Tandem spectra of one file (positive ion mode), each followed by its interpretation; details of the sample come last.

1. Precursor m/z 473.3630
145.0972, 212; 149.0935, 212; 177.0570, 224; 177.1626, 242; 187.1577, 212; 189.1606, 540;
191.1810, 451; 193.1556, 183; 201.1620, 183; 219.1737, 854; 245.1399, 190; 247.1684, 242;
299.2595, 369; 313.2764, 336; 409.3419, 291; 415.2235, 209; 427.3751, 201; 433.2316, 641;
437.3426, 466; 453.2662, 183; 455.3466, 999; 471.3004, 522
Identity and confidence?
The ion is C30H49O4+. Much of the strong signal is not assigned to this ion. Elutes at 7.4 min.

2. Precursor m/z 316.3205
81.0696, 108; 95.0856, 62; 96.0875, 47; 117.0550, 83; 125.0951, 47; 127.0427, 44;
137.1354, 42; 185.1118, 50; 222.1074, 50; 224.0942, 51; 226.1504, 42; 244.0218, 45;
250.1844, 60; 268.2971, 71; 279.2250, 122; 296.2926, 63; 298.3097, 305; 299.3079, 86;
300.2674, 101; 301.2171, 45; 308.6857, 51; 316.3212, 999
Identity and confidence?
The ion is C19H42NO2+. Elutes at 7.4 min.

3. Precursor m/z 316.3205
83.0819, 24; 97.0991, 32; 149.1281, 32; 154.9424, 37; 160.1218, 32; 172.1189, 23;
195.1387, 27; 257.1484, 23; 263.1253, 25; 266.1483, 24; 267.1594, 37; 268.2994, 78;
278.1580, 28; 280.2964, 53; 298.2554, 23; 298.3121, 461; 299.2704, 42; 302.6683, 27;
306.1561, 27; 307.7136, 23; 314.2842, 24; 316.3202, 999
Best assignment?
The ion is C19H42NO2+. Elutes at 7.4 min.

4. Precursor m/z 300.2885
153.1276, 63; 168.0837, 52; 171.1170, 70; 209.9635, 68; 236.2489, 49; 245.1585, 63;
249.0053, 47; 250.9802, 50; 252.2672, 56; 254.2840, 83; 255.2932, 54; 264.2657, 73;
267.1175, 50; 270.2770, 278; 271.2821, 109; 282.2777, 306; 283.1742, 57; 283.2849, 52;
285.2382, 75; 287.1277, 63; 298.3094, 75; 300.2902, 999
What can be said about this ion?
The ion is C18H38NO2+. Elutes at 7.4 min.

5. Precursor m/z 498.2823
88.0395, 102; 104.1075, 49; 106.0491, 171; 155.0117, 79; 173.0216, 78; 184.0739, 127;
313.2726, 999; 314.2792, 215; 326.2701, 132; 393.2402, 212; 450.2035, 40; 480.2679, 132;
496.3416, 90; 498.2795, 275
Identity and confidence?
Tentatively the lipid LPS 16:0 (C22H44NO9P, [M+H]+). Elutes at 7.4 min.
Assigned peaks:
- 88.0395: C3H6NO2+
- 104.1075: C5H14NO+
- 106.0491: C3H8NO3+
- 313.2726: C19H37O3+
- 393.2402: C19H38O6P+
- 480.2679: C22H43NO8P+ (H2O lost)
- 498.2795: C22H45NO9P+ (precursor)

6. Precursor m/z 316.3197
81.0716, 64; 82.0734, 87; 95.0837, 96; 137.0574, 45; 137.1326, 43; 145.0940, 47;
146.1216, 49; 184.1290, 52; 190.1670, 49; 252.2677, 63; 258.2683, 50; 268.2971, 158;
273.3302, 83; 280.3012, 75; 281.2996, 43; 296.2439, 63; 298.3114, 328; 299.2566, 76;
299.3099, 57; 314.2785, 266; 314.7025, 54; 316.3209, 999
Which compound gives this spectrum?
Ion formula probably C19H42NO2+. A better scan would help confirm this. Elutes at 7.5 min.

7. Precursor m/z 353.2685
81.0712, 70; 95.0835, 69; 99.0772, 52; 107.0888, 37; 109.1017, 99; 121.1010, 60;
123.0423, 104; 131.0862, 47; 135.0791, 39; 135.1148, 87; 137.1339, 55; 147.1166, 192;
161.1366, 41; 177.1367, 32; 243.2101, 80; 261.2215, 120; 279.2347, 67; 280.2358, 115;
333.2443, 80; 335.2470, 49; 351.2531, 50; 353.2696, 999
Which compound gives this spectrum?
Small ions: 147.1166 C11H15+, 121.1010 C9H13+. Elutes at 7.5 min.

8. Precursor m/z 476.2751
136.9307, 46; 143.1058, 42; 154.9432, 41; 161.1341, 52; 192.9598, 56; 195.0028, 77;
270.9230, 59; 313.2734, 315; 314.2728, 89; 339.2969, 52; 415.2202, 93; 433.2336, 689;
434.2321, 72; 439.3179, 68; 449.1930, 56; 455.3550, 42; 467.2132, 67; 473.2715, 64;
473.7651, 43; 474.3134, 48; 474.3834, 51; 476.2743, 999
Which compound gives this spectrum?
The ion is C21H44NNaO7P+. Elutes at 7.5 min.

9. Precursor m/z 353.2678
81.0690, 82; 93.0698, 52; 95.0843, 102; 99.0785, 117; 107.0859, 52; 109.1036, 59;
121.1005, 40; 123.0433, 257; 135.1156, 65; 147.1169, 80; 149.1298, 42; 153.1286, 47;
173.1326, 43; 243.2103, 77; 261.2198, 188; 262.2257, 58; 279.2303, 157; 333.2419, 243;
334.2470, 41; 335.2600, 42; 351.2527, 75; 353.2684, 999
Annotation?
Ion C21H37O4+, likely [M+H]+ of C21H36O4; structure open. Elutes at 7.5 min.
Assigned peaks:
- 81.0690: C6H9+
- 93.0698: C7H9+
- 95.0843: C7H11+
- 107.0859: C8H11+
- 121.1005: C9H13+
- 123.0433: C7H7O2+
- 135.1156: C10H15+
- 147.1169: C11H15+
- 173.1326: C13H17+
- 243.2103: C18H27+
- 261.2198: C18H29O+ (C3H8O3 lost)
- 279.2303: C18H31O2+ (C3H6O2 lost)
- 353.2684: C21H37O4+ (precursor)

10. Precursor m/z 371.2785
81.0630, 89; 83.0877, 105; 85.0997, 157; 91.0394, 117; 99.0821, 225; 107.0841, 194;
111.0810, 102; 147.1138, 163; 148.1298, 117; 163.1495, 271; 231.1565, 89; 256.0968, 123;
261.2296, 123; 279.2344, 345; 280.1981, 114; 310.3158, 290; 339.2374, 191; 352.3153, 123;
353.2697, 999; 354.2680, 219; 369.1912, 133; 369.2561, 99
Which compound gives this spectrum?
Ion formula probably C21H39O5+. This ion alone may not settle the call. Elutes at 7.5 min.

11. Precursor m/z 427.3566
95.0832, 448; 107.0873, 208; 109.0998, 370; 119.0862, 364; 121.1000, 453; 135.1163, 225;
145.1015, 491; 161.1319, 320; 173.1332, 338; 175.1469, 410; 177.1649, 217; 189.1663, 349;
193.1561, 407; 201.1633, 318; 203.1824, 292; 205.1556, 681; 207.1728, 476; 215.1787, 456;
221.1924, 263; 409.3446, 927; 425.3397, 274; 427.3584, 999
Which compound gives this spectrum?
Losses from the precursor: H2O to 409.3446. Small ions: 161.1319 C12H17+, 135.1163 C10H15+, 121.1000 C9H13+. Elutes at 7.5 min.

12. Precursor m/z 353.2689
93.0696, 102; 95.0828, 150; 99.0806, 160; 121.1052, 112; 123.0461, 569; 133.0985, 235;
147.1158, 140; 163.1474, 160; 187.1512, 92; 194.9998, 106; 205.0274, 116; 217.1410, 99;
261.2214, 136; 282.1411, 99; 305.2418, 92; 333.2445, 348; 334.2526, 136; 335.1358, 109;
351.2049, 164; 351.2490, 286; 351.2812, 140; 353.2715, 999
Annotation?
Small ions: 163.1474 C12H19+, 147.1158 C11H15+, 99.0806 C6H11O+, 93.0696 C7H9+. Elutes at 7.5 min.

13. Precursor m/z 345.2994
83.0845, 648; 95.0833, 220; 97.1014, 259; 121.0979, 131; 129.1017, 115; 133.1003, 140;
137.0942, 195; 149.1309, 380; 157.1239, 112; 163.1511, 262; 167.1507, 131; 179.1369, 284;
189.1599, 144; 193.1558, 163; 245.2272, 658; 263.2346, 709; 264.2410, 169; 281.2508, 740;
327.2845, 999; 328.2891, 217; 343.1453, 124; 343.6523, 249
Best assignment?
Small ions: 133.1003 C10H13+, 129.1017 C6H13N2O+, 97.1014 C7H13+, 83.0845 C6H11+. Elutes at 7.6 min.

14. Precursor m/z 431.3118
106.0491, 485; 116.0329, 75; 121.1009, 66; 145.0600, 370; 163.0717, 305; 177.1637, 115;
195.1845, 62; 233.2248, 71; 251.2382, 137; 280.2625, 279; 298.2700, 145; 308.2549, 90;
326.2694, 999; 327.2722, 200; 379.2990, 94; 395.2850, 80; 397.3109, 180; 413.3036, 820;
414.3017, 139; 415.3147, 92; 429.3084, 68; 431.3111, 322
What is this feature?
Ion formula probably C22H43N2O6+. A better scan would help confirm this. Elutes at 7.6 min.

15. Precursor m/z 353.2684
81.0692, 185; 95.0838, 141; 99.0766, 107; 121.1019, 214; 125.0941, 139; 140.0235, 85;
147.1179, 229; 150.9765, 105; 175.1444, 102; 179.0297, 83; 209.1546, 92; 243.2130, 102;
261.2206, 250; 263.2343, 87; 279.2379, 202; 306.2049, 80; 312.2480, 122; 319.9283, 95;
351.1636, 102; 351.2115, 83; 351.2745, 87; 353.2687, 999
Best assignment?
Ion formula probably C21H37O4+. Elutes at 7.6 min.

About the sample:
Organism or sample type: Mus musculus
Acquired on: Bruker impact HD (Q-TOF)
Preparation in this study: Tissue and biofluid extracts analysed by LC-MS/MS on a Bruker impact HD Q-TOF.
Time: embryonic day 17.5
Project: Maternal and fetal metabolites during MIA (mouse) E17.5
